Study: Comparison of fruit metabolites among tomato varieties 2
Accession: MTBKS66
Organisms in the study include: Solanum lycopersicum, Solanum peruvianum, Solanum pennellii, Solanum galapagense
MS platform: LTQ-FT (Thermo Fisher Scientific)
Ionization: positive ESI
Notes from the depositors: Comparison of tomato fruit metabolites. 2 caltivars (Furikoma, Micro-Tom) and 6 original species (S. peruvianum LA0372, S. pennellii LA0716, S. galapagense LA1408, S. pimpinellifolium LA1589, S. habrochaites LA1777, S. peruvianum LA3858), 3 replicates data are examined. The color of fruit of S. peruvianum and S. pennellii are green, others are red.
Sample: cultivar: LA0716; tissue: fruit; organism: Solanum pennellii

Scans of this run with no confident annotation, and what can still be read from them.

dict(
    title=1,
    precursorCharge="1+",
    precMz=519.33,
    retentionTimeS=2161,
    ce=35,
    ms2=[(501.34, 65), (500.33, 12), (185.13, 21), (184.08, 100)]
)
Ion formula probably C26H49NO7P+. The selected precursor is its M+1 isotope peak.

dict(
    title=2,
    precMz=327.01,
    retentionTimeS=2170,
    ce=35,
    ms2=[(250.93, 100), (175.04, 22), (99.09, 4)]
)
Likely inorganic or metal-containing ion. A better scan would help confirm this. Estimated probability 0.78.

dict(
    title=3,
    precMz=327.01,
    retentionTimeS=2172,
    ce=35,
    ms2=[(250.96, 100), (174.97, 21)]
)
Likely inorganic or metal-containing ion. Estimated probability 0.65.

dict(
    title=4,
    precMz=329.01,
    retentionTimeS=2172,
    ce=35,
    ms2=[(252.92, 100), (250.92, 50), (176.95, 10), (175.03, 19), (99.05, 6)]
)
Likely inorganic or metal-containing ion. Estimated probability 0.80.

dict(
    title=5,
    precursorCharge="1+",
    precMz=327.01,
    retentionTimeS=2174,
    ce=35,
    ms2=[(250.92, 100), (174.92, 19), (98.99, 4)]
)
Likely inorganic or metal-containing ion. Estimated probability 0.65.

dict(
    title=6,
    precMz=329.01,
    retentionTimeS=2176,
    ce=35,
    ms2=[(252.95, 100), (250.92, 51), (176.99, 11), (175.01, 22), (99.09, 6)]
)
Likely inorganic or metal-containing ion. Estimated probability 0.80.

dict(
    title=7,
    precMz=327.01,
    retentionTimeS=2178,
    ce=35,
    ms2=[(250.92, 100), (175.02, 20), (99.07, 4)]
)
Likely inorganic or metal-containing ion. Estimated probability 0.80.

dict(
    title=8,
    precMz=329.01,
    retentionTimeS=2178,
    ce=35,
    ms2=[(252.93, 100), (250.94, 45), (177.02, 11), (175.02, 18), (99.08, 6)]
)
Likely inorganic or metal-containing ion. Estimated probability 0.80.

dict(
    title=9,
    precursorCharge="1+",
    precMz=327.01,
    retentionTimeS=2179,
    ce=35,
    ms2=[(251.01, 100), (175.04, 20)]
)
Likely inorganic or metal-containing ion. A better scan would help confirm this. Estimated probability 0.78.

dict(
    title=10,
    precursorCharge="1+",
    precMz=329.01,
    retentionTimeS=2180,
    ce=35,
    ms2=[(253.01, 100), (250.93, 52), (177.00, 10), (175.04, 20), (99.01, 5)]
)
Likely inorganic or metal-containing ion. A better scan would help confirm this. Estimated probability 0.78.

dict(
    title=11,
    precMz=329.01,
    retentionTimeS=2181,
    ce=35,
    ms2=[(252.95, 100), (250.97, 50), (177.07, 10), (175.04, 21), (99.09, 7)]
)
Likely inorganic or metal-containing ion. A better scan would help confirm this. Estimated probability 0.78.

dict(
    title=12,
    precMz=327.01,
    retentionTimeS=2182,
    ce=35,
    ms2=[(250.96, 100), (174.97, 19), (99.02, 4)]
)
Likely inorganic or metal-containing ion. Estimated probability 0.65.

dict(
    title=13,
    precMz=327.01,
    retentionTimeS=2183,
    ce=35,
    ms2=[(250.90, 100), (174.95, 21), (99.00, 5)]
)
Likely inorganic or metal-containing ion. Estimated probability 0.65.

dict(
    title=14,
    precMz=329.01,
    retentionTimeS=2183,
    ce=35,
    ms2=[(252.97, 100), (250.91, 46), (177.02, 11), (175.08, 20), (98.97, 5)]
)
Likely inorganic or metal-containing ion. Estimated probability 0.65.

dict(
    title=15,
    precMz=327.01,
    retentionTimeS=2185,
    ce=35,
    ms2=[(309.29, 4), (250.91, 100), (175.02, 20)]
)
Likely inorganic or metal-containing ion. A better scan would help confirm this. Estimated probability 0.78.
